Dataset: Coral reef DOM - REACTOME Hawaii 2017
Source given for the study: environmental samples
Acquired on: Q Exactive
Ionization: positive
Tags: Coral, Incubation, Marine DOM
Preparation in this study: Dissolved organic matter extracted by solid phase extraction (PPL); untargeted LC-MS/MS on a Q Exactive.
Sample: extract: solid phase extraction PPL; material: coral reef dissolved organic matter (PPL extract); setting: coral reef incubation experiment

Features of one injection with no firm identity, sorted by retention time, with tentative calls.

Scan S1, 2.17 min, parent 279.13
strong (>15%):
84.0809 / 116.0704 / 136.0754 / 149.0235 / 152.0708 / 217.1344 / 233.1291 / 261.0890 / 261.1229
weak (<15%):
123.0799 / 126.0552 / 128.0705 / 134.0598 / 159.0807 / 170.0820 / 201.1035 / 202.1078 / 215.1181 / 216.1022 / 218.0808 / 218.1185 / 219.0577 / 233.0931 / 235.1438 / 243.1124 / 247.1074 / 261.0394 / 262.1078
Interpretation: By mass alone: 152.0708 C8H10NO2+, 136.0754 C8H10NO+, 128.0705 C6H10NO2+, 126.0552 C6H8NO2+, 116.0704 C5H10NO2+, 84.0809 C5H10N+.

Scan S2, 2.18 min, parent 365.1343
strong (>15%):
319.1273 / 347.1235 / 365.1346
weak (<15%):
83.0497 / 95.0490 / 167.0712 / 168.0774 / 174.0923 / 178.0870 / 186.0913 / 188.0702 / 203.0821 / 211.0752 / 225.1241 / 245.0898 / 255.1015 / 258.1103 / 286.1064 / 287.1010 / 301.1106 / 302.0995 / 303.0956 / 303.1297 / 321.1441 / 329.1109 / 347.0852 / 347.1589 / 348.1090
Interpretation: By mass alone: 95.0490 C6H7O+, 83.0497 C5H7O+.

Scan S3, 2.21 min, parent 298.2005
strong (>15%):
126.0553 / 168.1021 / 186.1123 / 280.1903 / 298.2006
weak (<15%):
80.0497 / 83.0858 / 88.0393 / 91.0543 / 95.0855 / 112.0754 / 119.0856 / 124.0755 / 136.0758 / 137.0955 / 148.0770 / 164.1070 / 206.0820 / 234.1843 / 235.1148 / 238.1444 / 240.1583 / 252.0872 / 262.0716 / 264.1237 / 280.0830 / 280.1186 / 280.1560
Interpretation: By mass alone: 168.1021 C9H14NO2+, 164.1070 C10H14NO+, 126.0553 C6H8NO2+, 124.0755 C7H10NO+, 119.0856 C9H11+, 112.0754 C6H10NO+, 83.0858 C6H11+, 80.0497 C5H6N+.

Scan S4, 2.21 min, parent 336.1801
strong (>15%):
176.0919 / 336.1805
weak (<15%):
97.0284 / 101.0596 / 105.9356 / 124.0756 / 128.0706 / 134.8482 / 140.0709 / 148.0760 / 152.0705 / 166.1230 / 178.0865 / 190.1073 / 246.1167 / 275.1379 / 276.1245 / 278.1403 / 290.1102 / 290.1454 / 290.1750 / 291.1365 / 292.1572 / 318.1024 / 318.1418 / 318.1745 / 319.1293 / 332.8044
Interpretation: By mass alone: 166.1230 C10H16NO+, 152.0705 C8H10NO2+, 140.0709 C7H10NO2+, 128.0706 C6H10NO2+, 124.0756 C7H10NO+, 101.0596 C5H9O2+, 97.0284 C5H5O2+.

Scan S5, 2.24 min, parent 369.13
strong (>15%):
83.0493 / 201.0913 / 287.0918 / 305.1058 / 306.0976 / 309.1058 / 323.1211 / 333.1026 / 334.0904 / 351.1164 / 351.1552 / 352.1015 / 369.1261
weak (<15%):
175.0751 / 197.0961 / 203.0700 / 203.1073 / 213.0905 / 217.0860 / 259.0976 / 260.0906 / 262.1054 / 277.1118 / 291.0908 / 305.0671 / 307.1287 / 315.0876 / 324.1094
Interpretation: By mass alone: 83.0493 C5H7O+.

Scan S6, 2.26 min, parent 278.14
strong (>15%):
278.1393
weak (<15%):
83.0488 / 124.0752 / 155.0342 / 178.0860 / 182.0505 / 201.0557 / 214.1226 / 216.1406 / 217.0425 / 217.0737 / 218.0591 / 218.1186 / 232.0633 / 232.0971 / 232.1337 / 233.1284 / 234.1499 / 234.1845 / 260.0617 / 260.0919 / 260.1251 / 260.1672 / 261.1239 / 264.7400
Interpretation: By mass alone: 155.0342 C7H7O4+, 83.0488 C5H7O+.

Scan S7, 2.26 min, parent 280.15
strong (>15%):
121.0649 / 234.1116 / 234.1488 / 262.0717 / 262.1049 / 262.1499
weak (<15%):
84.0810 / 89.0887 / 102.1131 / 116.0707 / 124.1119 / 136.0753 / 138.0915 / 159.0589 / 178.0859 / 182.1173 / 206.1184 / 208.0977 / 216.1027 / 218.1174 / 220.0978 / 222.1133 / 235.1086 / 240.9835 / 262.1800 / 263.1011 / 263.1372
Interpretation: By mass alone: 124.1119 C8H14N+, 116.0707 C5H10NO2+, 84.0810 C5H10N+.

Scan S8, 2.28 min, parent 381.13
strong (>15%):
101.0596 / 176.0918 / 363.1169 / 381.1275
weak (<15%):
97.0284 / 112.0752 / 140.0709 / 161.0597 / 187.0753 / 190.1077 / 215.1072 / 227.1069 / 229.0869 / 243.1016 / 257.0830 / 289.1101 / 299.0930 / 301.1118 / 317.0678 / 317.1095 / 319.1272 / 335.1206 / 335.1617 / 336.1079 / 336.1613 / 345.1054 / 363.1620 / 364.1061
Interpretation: By mass alone: 101.0596 C5H9O2+, 97.0284 C5H5O2+.

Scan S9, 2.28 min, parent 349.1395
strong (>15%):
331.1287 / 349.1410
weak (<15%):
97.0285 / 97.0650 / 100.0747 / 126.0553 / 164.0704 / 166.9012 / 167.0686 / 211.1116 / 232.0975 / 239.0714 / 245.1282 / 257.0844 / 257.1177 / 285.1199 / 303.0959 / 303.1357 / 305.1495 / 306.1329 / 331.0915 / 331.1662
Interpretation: By mass alone: 126.0553 C6H8NO2+, 97.0650 C6H9O+, 97.0285 C5H5O2+.

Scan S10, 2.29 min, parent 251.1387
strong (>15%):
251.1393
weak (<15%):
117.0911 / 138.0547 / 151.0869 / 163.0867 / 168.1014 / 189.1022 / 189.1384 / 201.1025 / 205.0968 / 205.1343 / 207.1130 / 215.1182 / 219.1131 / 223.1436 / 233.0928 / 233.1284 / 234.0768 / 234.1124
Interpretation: By mass alone: 151.0869 C8H11N2O+, 138.0547 C7H8NO2+, 117.0911 C6H13O2+.

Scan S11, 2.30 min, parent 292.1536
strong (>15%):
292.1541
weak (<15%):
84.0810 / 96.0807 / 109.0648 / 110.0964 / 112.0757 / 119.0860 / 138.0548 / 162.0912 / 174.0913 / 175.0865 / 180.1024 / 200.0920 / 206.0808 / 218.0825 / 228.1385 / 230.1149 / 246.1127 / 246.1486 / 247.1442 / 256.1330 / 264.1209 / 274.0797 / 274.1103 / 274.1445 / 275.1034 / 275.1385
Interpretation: By mass alone: 138.0548 C7H8NO2+, 119.0860 C9H11+, 112.0757 C6H10NO+, 110.0964 C7H12N+, 96.0807 C6H10N+, 84.0810 C5H10N+.

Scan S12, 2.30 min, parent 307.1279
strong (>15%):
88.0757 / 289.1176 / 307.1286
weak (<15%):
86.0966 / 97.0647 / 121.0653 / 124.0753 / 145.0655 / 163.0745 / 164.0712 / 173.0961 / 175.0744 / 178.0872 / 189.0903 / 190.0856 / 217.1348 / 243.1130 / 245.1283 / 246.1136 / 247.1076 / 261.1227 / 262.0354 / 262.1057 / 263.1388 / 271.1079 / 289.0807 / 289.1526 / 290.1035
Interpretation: By mass alone: 124.0753 C7H10NO+, 88.0757 C4H10NO+, 86.0966 C5H12N+.

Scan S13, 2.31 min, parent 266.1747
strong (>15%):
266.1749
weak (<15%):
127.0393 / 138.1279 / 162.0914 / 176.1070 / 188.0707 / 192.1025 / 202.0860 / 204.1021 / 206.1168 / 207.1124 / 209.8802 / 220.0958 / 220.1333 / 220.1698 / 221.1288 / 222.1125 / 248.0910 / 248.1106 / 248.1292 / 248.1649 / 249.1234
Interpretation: By mass alone: 138.1279 C9H16N+, 127.0393 C6H7O3+.

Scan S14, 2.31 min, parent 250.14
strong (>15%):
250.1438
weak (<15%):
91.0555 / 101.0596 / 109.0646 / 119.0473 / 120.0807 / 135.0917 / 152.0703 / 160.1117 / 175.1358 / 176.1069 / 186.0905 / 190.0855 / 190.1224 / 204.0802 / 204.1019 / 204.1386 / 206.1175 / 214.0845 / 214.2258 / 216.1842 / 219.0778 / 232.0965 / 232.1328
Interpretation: By mass alone: 101.0596 C5H9O2+.

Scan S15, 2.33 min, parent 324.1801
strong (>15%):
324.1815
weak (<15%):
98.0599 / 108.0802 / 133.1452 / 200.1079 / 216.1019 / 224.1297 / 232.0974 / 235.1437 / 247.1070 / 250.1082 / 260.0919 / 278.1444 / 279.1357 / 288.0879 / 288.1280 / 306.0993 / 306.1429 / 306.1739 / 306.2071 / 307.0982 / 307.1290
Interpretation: By mass alone: 133.1452 C5H17N4+, 98.0599 C5H8NO+.

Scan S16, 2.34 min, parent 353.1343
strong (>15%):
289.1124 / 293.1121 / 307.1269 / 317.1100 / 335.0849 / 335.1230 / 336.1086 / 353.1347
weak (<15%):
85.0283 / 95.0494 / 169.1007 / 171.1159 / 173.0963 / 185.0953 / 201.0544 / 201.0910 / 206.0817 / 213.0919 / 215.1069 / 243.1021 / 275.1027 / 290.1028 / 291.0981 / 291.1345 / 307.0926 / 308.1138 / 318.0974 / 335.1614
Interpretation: By mass alone: 95.0494 C6H7O+, 85.0283 C4H5O2+.

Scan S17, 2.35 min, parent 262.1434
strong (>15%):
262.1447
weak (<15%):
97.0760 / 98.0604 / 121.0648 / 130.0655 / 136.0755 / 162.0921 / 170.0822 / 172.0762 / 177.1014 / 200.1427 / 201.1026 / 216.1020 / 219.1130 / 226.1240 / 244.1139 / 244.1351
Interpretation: By mass alone: 136.0755 C8H10NO+, 130.0655 C9H8N+, 121.0648 C8H9O+, 98.0604 C5H8NO+, 97.0760 C5H9N2+.

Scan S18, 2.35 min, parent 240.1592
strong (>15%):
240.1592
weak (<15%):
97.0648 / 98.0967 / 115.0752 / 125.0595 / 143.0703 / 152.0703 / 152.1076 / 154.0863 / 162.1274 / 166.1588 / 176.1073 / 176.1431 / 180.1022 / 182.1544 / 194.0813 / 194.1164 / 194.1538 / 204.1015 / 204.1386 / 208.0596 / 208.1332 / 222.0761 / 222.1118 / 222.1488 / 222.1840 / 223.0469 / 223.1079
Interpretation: By mass alone: 166.1588 C11H20N+, 162.1274 C11H16N+, 154.0863 C8H12NO2+, 143.0703 C7H11O3+, 125.0595 C7H9O2+, 115.0752 C6H11O2+, 98.0967 C6H12N+, 97.0648 C6H9O+.

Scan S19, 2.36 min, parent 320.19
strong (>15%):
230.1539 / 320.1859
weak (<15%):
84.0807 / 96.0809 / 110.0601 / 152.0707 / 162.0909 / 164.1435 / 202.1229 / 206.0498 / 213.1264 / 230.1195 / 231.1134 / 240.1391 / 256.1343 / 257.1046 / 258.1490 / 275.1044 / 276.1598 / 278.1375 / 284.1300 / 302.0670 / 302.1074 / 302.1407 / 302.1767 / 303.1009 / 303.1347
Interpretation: Likely calcium adduct ion: CaC14H33N2OCl+.
